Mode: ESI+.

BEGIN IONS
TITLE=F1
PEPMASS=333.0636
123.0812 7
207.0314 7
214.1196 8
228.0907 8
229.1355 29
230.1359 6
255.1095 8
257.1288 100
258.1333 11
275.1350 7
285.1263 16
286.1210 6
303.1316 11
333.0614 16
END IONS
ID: The ion is C12H14N4NaO4S+. This ion alone may not settle the call. Some main peaks are unassigned, so the spectrum may be mixed. RT 3.9 min.

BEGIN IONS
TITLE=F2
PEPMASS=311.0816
92.0500 15 C6H6N+ from *c1ccc(N)cc1
108.0450 39 C6H6NO+
127.0506 3
141.0544 5 C7H9O3+ (loss of C5H6N4OS)
154.0620 11 C6H8N3O2+ from *Nc1cc(OC)nc(OC)n1
155.0688 6
156.0119 32 C6H6NO2S+ from *S(=O)(=O)c1ccc(N)cc1
156.0772 100 C6H10N3O2+ from *Nc1cc(OC)nc(OC)n1
157.0800 7
173.0591 9
218.0234 7 C6H8N3O4S+ from *S(=O)(=O)Nc1cc(OC)nc(OC)n1
230.0804 4
245.1036 8 C12H13N4O2+ (loss of H2O2S)
311.0811 10 C12H15N4O4S+ precursor
END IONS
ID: Likely Sulfadimethoxine, COc1cc(NS(=O)(=O)c2ccc(N)cc2)nc(OC)n1 (C12H14N4O4S, [M+H]+). Class: Benzene and substituted derivatives. RT 3.9 min.
Structure candidates for C12H14N4O4S [M+H]+, most likely first: Sulfadimethoxine, COc1cc(NS(=O)(=O)c2ccc(N)cc2)nc(OC)n1, p=0.79; sulphamoprine, COc1cc(OC)nc(NS(=O)(=O)c2ccc(N)cc2)n1, p=0.09; Sulfadoxine, COc1ncnc(NS(=O)(=O)c2ccc(N)cc2)c1OC, p=0.05; other, p=0.07

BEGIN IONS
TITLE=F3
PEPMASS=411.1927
119.0491 7 C8H7O+ from *C=Cc1ccc(O)cc1
145.0289 38 C9H5O2+
147.0441 44 C9H7O2+ coumaroyl acylium
148.0496 5
177.0544 100 C10H9O3+ feruloyl acylium
178.0590 14
179.0563 5
205.0842 4
209.0759 10
235.0935 5
235.1461 10 C13H19N2O2+ from *NCCCCNC(=O)C=Cc1ccc(O)cc1
265.1532 6 C14H21N2O3+ (loss of C9H6O2)
351.1769 9
409.1865 5
END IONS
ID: Likely COc1cc(C=CC(=O)NCCCCNC(=O)C=Cc2ccc(O)cc2)ccc1O (C23H26N2O5, [M+H]+). Class: Cinnamic acids and derivatives. RT 3.9 min.
Structure candidates for C23H26N2O5 [M+H]+, most likely first: COc1cc(C=CC(=O)NCCCCNC(=O)C=Cc2ccc(O)cc2)ccc1O, p=0.71; Coumaroyl feruloylputrescine, COc1cc(C=CC(=O)N(CCCCN)C(=O)C=Cc2ccc(O)cc2)ccc1O, p=0.04; other, p=0.25

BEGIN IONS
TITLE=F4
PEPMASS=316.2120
81.0707 11 C6H9+
84.0822 18
95.0867 5 C7H11+
102.0923 100 C5H12NO+
103.0938 5
115.0396 13 C5H7O3+
123.1183 42
124.1219 13
128.1075 22 C7H14NO+ (loss of C9H16O4)
149.0620 6
159.1215 6
316.2143 24 C16H30NO5+ precursor
END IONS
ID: C16H30NO5+; most likely C16H29NO5 as [M+H]+. No structure assigned. Class: Fatty Acyls. RT 2.5 min.
Structure candidates for C16H29NO5 [M+H]+, most likely first: COC(=O)CCC(=O)OCCN1C(C)(C)CC(O)CC1(C)C, p=0.11; CC1(C)CC(OC(=O)CCCC(=O)O)CC(C)(C)N1CCO (in silico), p=0.03; COC(=O)CCC(=O)OC1CC(C)(C)N(CCO)C(C)(C)C1 (in silico), p=0.03; other, p=0.83

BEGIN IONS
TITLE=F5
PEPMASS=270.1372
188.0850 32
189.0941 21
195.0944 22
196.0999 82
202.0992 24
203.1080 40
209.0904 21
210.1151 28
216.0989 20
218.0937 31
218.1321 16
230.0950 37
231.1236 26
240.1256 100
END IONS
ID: Precursor loses CH2O to 240.1256, C2H4O2 to 210.1151. RT 7.9 min.

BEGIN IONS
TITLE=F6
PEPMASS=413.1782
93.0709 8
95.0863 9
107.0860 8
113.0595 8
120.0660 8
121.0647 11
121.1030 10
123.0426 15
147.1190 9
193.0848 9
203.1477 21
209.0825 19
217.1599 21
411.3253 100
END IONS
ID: Small ions: 120.0660 C4H10NO3+, 107.0860 C8H11+, 95.0863 C7H11+, 93.0709 C7H9+. RT 7.5 min.

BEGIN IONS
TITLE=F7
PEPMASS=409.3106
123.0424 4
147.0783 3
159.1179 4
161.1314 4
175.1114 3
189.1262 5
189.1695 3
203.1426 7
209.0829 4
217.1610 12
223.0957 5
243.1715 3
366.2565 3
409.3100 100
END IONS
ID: Tentative composition C28H41O2+. RT 7.6 min.

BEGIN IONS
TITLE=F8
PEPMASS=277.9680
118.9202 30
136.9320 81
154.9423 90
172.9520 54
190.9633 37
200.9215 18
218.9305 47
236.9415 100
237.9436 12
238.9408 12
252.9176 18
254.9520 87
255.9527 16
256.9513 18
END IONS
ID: Reads as inorganic or metal-containing ion. RT 0.3 min.

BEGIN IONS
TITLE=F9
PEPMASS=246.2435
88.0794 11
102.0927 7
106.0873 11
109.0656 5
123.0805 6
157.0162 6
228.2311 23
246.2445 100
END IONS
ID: The ion is C14H32NO2+. RT 4.5 min.

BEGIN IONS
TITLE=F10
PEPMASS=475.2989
123.0426 7
137.0568 8
179.0694 5
181.0833 10
193.0853 10
197.0783 5
237.1143 5
251.0475 100
252.0531 14
307.1099 77 C16H20O4P+ (loss of C12H24)
308.1159 13
363.1740 77 C20H28O4P+ (loss of C8H16)
364.1730 21
473.3454 6
END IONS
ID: [M+H]+ of C28H43O4P; best candidate, uncertain: bis(2,4-ditert-butylphenyl) hydrogen phosphate, CC(C)(C)c1ccc(OP(=O)(O)Oc2ccc(C(C)(C)C)cc2C(C)(C)C)c(C(C)(C)C)c1. Class: Organic phosphoric acids and derivatives. RT 8.0 min.
Structure candidates for C28H43O4P [M+H]+, most likely first: bis(2,4-ditert-butylphenyl) hydrogen phosphate, CC(C)(C)c1ccc(OP(=O)(O)Oc2ccc(C(C)(C)C)cc2C(C)(C)C)c(C(C)(C)C)c1, p=0.67; other, p=0.33

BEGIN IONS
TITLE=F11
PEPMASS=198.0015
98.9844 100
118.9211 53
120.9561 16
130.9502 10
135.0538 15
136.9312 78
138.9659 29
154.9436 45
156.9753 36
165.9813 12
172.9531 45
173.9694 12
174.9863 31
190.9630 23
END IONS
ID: Reads as inorganic or metal-containing ion. RT 0.3 min.

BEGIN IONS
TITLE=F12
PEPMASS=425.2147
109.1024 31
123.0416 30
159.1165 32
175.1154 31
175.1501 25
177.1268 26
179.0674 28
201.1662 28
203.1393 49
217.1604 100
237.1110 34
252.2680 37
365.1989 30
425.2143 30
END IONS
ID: Small ions: 109.1024 C8H13+. RT 6.4 min.

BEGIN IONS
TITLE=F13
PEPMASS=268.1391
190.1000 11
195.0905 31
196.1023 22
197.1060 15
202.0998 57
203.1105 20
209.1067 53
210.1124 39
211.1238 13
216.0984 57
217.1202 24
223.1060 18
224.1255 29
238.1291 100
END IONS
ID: Precursor loses CH2O to 238.1291. RT 8.2 min.

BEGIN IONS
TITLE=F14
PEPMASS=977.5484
211.1427 23
261.1296 22
358.2174 38
359.2186 13
360.1911 16
471.2953 21
618.3350 23
620.3501 15
731.4135 27
830.4861 28
831.4880 18
864.4661 14 C45H66N7O8S+ (loss of C6H11NO)
878.4824 13 C46H68N7O8S+ (loss of C5H9NO)
977.5541 100 C51H77N8O9S+ precursor
END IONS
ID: Tentatively Cyclolinopeptide E, CCC(C)C1NC(=O)C(Cc2ccccc2)NC(=O)C(C(C)CC)NC(=O)C2CCCN2C(=O)C(Cc2ccccc2)NC(=O)C(C(C)C)NC(=O)C(C(C)CC)NC(=O)C(CC[S+](C)[O-])NC1=O or a related isomer (C51H76N8O9S, [M+H]+). Class: Carboxylic acids and derivatives. RT 6.2 min.
Structure candidates for C51H76N8O9S [M+H]+, most likely first: CCC(C)C1N=C(O)C(Cc2ccccc2)N=C(O)C(CC(C)C)N=C(O)C2CCCN2C(=O)C(Cc2ccccc2)N=C(O)C(C(C)C)N=C(O)C(CC(C)C)N=C(O)C(CC[S+](C)[O-])N=C1O, p=0.30; Cyclolinopeptide E, CCC(C)C1NC(=O)C(Cc2ccccc2)NC(=O)C(C(C)CC)NC(=O)C2CCCN2C(=O)C(Cc2ccccc2)NC(=O)C(C(C)C)NC(=O)C(C(C)CC)NC(=O)C(CC[S+](C)[O-])NC1=O, p=0.10; other, p=0.60

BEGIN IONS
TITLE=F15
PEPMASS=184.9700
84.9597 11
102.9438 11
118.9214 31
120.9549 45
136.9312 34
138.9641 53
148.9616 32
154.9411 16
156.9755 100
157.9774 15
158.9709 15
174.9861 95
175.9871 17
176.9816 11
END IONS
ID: Reads as inorganic or metal-containing ion. RT 0.2 min.

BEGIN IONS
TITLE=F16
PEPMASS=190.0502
91.0549 7 C7H7+ (loss of C3HNO3)
116.0504 97 C8H6N+ (loss of C2H2O3)
117.0508 5
144.0445 100 C9H6NO+ (loss of CH2O2)
145.0488 7
162.0558 74 C9H8NO2+ (loss of CO)
163.0587 8
169.0338 5
175.0288 7
END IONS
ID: Tentatively Kynurenic acid, O=C(O)c1cc(=O)c2ccccc2[nH]1 or a related isomer (C10H7NO3, [M+H]+). Class: Quinolines and derivatives. RT 3.3 min.
Structure candidates for C10H7NO3 [M+H]+, most likely first: Kynurenic acid, O=C(O)c1cc(=O)c2ccccc2[nH]1, p=0.48; 8-hydroxy-2-quinolinecarboxylic acid, O=C(O)c1ccc2cccc(O)c2n1, p=0.05; other, p=0.47

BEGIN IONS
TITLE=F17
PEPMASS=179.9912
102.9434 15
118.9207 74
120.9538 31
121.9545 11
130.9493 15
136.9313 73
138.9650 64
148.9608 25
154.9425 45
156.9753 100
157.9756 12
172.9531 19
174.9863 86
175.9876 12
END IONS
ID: Reads as inorganic or metal-containing ion. RT 0.3 min.

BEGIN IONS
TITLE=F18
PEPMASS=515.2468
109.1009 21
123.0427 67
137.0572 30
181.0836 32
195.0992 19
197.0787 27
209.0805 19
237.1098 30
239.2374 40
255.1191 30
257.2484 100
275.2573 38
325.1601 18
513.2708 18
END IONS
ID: Small ions: 109.1009 C8H13+. RT 8.3 min.

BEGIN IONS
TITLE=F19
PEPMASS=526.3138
116.0711 100 C5H10NO2+
117.0779 7
123.0402 8
137.0598 5
163.0767 7 C10H11O2+
209.0779 9
225.0750 7 C11H13O5+
261.1074 5
279.1558 5
281.1330 6
313.1485 5
313.2749 69 C19H37O3+
314.2786 15
365.2376 5
END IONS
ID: Tentatively the lipid LPS 18:0 (C24H48NO9P, [M+H]+). RT 6.5 min.

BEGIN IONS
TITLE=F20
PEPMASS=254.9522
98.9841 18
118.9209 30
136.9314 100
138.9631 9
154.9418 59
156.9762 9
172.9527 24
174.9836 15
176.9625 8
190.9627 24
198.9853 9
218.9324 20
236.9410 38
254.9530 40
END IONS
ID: Reads as inorganic or metal-containing ion. RT 0.3 min.

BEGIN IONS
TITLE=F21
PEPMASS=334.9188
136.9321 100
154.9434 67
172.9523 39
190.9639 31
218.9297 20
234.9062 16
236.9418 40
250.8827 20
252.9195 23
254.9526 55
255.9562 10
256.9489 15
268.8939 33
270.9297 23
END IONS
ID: Reads as inorganic or metal-containing ion. RT 0.3 min.

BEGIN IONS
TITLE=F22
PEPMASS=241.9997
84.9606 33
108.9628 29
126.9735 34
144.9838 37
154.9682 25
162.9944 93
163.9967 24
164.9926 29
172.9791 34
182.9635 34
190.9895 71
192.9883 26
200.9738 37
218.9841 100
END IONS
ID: Reads as inorganic or metal-containing ion. RT 0.2 min.

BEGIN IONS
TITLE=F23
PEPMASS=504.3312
95.0470 3 C4H8NaO+
99.0454 3 C5H7O2+
123.0414 3
135.0815 4 C9H11O+
137.0558 4
183.0646 3
213.1196 3
275.1172 3
368.2593 4
386.2685 7
387.2729 3
404.2777 11
405.2836 3
504.3313 100 C27H47NNaO6+ precursor
END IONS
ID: Tentative composition C27H47NNaO6+. A better scan would help confirm this. RT 4.8 min.

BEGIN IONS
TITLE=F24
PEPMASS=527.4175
100.0765 24 C5H10NO+
113.0267 6
137.0571 6
171.1466 23
237.1112 6
251.1250 6
267.1194 6
295.1140 6
298.2397 25 C17H32NO3+
313.0979 5
369.1897 6
509.4077 6 C28H53N4O4+ (loss of H2O)
525.2714 6
527.4174 100 C28H55N4O5+ precursor
END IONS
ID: C28H55N4O5+; most likely C28H54N4O5 as [M+H]+. No structure assigned. A better scan would help confirm this. RT 4.4 min.

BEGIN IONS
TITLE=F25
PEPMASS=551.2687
97.0665 4
123.0415 9
181.0859 5
193.0796 5
195.1001 6
221.1184 5 C13H17O3+
265.1041 4
295.1142 4 C22H15O+
509.2581 6 C31H33N4O3+ (loss of C2H2O)
522.2295 29
523.2299 17
525.2831 4
549.2737 4
551.2676 100 C33H35N4O4+ precursor
END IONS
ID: Tentative composition C33H35N4O4+. Class: Tetrapyrroles and derivatives. A better scan would help confirm this. RT 7.0 min.
Structure candidates for C33H34N4O4 [M+H]+, most likely first: CCCC1=C(C)c2cc3nc(cc4[nH]c(cc5[nH]c6c(c1n2)C(=O)OC(=O)c6c5C)C(CC)C4C)C(C(C)=O)=C3C, p=0.12; CCC1=C(C)C2=NC1=CC1=NC3=C(C(=O)OC(=O)C3=C1C)C1=NC(=CC3=NC(=C2)C(CC)=C3C)C(C)C1CCCO (in silico), p=0.03; other, p=0.85

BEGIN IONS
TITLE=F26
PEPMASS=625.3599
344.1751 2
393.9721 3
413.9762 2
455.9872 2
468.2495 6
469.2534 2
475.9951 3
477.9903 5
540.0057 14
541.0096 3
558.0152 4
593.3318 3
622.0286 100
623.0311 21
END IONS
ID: The ion is C34H49N4O7+. A better scan would help confirm this. Some main peaks are unassigned, so the spectrum may be mixed. RT 4.1 min.

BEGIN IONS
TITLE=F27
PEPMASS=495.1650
251.0700 8 C16H11O3+
353.1136 5
367.1367 6
371.1246 6
388.1078 5
395.1276 16 C26H19O4+ (loss of CH8O5)
405.1103 5 C27H17O4+ (loss of H10O5)
413.1390 20 C26H21O5+ (loss of CH6O4)
414.1412 10
423.1221 100 C27H19O5+ (loss of H8O4)
424.1266 38
425.1261 6
441.1316 9 C27H21O6+ (loss of 3 H2O)
459.1419 11 C27H23O7+ (loss of 2 H2O)
END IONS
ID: Tentative composition C27H27O9+. RT 3.9 min.

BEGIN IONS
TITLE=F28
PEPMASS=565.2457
191.0657 1 C6H11N2O5+
193.0846 1
209.0789 1
493.2644 2
494.2449 1 C31H32N3O3+ (loss of C2HNO2)
506.2330 4
507.2310 1 C32H31N2O4+ (loss of CH2N2O)
520.2411 1
521.2543 1 C32H33N4O3+ (loss of CO2)
522.2272 1
537.2524 4 C32H33N4O4+ (loss of CO)
538.2538 2
550.2204 1
565.2452 100 C33H33N4O5+ precursor
END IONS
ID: C33H33N4O5+; most likely C33H32N4O5 as [M+H]+. No structure assigned. A better scan would help confirm this. RT 7.0 min.
Structure candidates for C33H32N4O5 [M+H]+, most likely first: C=CC1=C(C)c2nc1cc1[nH]c(cc3nc(cc4[nH]c([o+]2)c(C=C)c4C)C(C)=C3CCC(=O)O)c(CCC(=O)[O-])c1C, p=0.11; C=Cc1c(C)c2cc3nc(c4c5nc(cc6[nH]c(cc1[nH]2)c(C)c6CC)C(C)=C5C(=O)OC(=O)C4)C(CCC(=O)O)C3, p=0.09; other, p=0.80

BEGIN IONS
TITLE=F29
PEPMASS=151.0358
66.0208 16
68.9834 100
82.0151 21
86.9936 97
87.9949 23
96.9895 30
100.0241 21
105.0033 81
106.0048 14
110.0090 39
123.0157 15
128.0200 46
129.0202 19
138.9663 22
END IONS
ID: Likely magnesium adduct ion: MgC5H7N2O2+. RT 0.2 min.

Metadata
Sample origin: Ceratotherium simum simum
Acquired on: maXis
Preparation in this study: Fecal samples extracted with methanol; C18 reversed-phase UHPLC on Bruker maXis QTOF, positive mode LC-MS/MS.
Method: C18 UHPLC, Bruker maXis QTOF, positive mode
Material: feces
Extract: methanol
Project: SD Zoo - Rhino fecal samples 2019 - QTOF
